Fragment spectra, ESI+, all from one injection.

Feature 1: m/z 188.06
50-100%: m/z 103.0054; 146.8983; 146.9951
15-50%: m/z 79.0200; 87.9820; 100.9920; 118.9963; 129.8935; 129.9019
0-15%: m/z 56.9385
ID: Reads as inorganic or metal-containing ion. This scan alone may not settle the call. Confidence 0.78. Eluted at 1.4 min.

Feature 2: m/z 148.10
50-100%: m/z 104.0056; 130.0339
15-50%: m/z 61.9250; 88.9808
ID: Reads as inorganic or metal-containing ion. This scan alone may not settle the call. Confidence 0.76. Eluted at 1.4 min.

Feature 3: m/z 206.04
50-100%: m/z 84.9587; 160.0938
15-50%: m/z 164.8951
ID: Reads as inorganic or metal-containing ion. This scan alone may not settle the call. Confidence 0.78. Eluted at 1.4 min.

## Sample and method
Instrument: ABI Sciex 5600 TripleTOF
Run type: standard
Sample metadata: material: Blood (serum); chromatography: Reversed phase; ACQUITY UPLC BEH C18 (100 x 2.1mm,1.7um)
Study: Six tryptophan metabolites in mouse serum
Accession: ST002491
